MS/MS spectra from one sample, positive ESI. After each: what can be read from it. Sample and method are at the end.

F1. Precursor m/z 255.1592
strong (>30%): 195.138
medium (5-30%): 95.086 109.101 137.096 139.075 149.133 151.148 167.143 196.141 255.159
Losses from the precursor: C2H4O2 to 195.138, C6H10O4 to 109.101. Assigned ions: 195.138 C12H19O2+, 167.143 C11H19O+, 151.148 C11H19+, 149.133 C11H17+, 139.075 C8H11O2+, 109.101 C8H13+. Likely formula C14H22O4 ([M+H]+, ion C14H23O4+). Estimated probability 0.90. RT 4.2 min.

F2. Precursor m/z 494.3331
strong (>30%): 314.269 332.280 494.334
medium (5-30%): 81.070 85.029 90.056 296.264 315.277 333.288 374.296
Losses from the precursor: C6H10O5 to 332.280, C6H12O6 to 314.269. Main product ions: 332.280 C18H38NO4+, 314.269 C18H36NO3+, 90.056 C3H8NO2+. Likely formula C24H47NO9 ([M+H]+, ion C24H48NO9+). Estimated probability 0.86. RT 4.2 min.

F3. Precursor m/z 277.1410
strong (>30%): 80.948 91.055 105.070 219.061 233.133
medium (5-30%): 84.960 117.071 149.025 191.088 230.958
Low-mass fragments fit 105.070 C8H9+. RT 4.2 min.

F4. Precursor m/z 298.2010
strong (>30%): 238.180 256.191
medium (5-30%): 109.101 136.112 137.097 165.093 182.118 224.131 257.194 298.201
Losses from the precursor: C2H2O to 256.191, C2H4O2 to 238.180. Fragment formulas: 256.191 C14H26NO3+, 238.180 C14H24NO2+. Best ion formula, uncertain: C16H28NO4+. Estimated probability 0.81. RT 4.2 min.

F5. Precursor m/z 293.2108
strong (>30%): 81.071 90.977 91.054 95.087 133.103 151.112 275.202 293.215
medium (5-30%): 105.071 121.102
Composition C18H29O3+; not identified further. A better scan would help confirm this. RT 4.2 min.

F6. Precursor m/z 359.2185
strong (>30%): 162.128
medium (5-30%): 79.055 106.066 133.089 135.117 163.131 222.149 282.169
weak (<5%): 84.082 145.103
Best ion formula, uncertain: C17H31N2O6+. Another ion of the same compound would help confirm this. Estimated probability 0.66. RT 4.2 min.

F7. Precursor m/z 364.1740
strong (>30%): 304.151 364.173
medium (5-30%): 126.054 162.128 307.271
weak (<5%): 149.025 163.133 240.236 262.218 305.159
Likely formula C17H27NO6 ([M+Na]+, ion C17H27NNaO6+). Estimated probability 0.70. RT 4.2 min.

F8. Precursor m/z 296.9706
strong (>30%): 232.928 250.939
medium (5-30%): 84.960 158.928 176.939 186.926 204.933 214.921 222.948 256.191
Likely inorganic or metal-containing ion. Estimated probability 0.80. RT 4.2 min.

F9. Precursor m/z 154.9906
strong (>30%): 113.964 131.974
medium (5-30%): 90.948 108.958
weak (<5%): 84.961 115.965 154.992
Likely inorganic or metal-containing ion. Estimated probability 0.80. RT 4.3 min.

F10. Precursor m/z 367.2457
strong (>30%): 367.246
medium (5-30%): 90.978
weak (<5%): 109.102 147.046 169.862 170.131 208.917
Composition C19H36NaO5+; not identified further. Another ion of the same compound would help confirm this. RT 4.3 min.

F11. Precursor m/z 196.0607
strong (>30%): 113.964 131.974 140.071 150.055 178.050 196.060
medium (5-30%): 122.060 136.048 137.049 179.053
Losses from the precursor: H2O to 178.050, CH2O2 to 150.055. Best ion formula, uncertain: C9H10NO4+. The call may need more than this one scan. Estimated probability 0.63. RT 4.3 min.
Ranked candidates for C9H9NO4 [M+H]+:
  2-Hydroxy-7-methoxy-2H-1,4-benzoxazin-3(4H)-one, COc1ccc2c(c1)OC(O)C(=O)N2 (22%)
  something else (78%)

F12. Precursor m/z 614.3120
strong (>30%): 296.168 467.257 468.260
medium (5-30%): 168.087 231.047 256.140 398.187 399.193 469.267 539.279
Losses from the precursor: C2H5NO2 to 539.279. Likely formula C29H47N3O9S ([M+H]+, ion C29H48N3O9S+). Another ion of the same compound would help confirm this. Estimated probability 0.71. RT 4.3 min.

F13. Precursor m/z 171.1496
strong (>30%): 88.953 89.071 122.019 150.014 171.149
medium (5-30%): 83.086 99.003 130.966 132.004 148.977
Best ion formula, uncertain: C9H19N2O+. The call may need more than this one scan. Some main peaks are unassigned, so the spectrum may be mixed. RT 4.3 min.

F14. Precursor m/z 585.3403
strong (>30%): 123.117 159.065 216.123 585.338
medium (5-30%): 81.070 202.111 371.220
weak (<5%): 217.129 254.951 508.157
Fragments: 216.123 C10H18NO4+, 159.065 C7H11O4+, 123.117 C9H15+. Best ion formula, uncertain: C29H49N2O10+. Estimated probability 0.58. RT 4.3 min.

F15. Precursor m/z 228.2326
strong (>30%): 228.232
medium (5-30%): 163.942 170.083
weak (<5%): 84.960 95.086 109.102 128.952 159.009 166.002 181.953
Composition C14H30NO+; not identified further. A better scan would help confirm this. RT 4.3 min.

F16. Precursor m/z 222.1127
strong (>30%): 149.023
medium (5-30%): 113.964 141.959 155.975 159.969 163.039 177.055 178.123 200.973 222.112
Losses from the precursor: C2H7N to 177.055. Best ion formula, uncertain: C12H16NO3+. A better scan would help confirm this. Estimated probability 0.86. RT 4.4 min.

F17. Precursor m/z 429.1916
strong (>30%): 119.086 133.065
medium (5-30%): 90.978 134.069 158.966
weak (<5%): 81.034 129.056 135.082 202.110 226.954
Best ion formula, uncertain: C24H29O7+. Another ion of the same compound would help confirm this. Estimated probability 0.61. RT 4.4 min.

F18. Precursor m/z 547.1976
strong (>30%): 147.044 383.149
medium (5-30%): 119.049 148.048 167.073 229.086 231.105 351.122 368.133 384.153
Peaks explained: 383.149 C22H23O6+, 351.122 C21H19O5+, 147.044 C9H7O2+, 119.049 C8H7O+. Likely formula C31H30O9 ([M+H]+, ion C31H31O9+). Estimated probability 0.75. RT 4.4 min.

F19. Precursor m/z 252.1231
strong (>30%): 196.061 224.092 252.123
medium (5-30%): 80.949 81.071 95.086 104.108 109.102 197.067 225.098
Losses from the precursor: C2H4 to 224.092, C4H8 to 196.061. Likely formula C13H17NO4 ([M+H]+, ion C13H18NO4+). A better scan would help confirm this. Estimated probability 0.71. RT 4.4 min.
Ranked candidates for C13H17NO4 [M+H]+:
  CCOC(=O)c1cc(C(=O)OCC)c(C)nc1C (25%)
  something else (75%)

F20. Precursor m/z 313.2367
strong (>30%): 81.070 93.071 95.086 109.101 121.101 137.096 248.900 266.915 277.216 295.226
Losses from the precursor: H2O to 295.226, 2 H2O to 277.216. Composition C18H33O4+; not identified further. A better scan would help confirm this. RT 4.4 min.

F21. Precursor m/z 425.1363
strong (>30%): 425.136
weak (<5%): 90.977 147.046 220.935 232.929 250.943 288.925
Composition C22H26KO6+; not identified further. Another ion of the same compound would help confirm this. RT 4.4 min.

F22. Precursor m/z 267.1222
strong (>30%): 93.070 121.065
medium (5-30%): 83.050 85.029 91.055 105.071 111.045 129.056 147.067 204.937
Losses from the precursor: C6H10O4 to 121.065. Composition C14H19O5+; not identified further. A better scan would help confirm this. Estimated probability 0.92. RT 4.4 min.

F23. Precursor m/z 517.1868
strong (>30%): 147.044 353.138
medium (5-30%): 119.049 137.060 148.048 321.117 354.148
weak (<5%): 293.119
Fragments: 353.138 C21H21O5+, 147.044 C9H7O2+, 137.060 C8H9O2+, 119.049 C8H7O+. Best ion formula, uncertain: C30H29O8+. Estimated probability 0.83. RT 4.5 min.

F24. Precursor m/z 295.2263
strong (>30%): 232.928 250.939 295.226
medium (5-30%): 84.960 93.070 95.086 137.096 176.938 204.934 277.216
Losses from the precursor: H2O to 277.216. Fragment formulas: 277.216 C18H29O2+, 137.096 C9H13O+. Best ion formula, uncertain: C18H31O3+. Some main peaks are unassigned, so the spectrum may be mixed. RT 4.5 min.

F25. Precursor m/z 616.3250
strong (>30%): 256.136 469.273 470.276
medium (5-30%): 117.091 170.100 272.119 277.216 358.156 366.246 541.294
Losses from the precursor: C2H5NO2 to 541.294. Low-mass fragments fit 117.091 C6H13O2+. RT 4.5 min.

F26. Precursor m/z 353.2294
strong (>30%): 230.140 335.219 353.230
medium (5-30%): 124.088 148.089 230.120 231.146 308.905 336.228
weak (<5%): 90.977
Losses from the precursor: H2O to 335.219. Best ion formula, uncertain: C18H34NaO5+. RT 4.5 min.

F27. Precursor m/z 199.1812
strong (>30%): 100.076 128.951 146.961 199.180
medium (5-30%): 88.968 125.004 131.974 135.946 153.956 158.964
Best ion formula, uncertain: C11H23N2O+. The call may need more than this one scan. Some main peaks are unassigned, so the spectrum may be mixed. RT 4.5 min.

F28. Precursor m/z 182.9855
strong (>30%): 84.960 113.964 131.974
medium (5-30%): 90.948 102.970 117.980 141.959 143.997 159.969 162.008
Likely inorganic or metal-containing ion. Estimated probability 0.80. RT 4.5 min.

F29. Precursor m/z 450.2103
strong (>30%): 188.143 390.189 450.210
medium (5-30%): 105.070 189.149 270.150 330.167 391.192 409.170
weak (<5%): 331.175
Losses from the precursor: C2H4O2 to 390.189. Low-mass fragments fit 105.070 C8H9+. RT 4.5 min.

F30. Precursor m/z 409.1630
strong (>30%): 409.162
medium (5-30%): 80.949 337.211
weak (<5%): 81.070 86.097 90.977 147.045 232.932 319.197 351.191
Low-mass fragments fit 86.097 C5H12N+, 81.070 C6H9+. RT 4.5 min.

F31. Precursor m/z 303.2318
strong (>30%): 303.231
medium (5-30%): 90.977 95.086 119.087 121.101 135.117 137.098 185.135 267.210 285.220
Losses from the precursor: H2O to 285.220, 2 H2O to 267.210. Main product ions: 285.220 C20H29O+, 267.210 C20H27+, 135.117 C10H15+, 121.101 C9H13+, 95.086 C7H11+. Composition C20H31O2+; not identified further. RT 4.5 min.

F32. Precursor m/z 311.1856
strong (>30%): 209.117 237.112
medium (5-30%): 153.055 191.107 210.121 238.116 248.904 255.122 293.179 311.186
Losses from the precursor: C4H8 to 255.122. Fragments: 237.112 C13H17O4+, 209.117 C12H17O3+. Likely formula C17H26O5 ([M+H]+, ion C17H27O5+). Estimated probability 0.86. RT 4.6 min.

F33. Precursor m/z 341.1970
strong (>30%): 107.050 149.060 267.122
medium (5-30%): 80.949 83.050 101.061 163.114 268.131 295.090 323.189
Low-mass fragments fit 83.050 C5H7O+. RT 4.6 min.

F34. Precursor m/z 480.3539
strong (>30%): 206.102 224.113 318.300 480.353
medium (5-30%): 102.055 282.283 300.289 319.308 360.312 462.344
Losses from the precursor: H2O to 462.344, C6H10O5 to 318.300. Likely formula C24H49NO8 ([M+H]+, ion C24H50NO8+). A better scan would help confirm this. Estimated probability 0.90. RT 4.6 min.

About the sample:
Organism or sample type: Zea mays with Bacillus subtilis
MS platform: Q-Exactive
Preparation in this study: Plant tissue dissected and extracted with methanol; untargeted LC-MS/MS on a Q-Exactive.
Treatment: Bacillus subtilis inoculation
Material: corn plant tissue
Extract: methanol
Dataset: Corn-Bacillus Interaction V
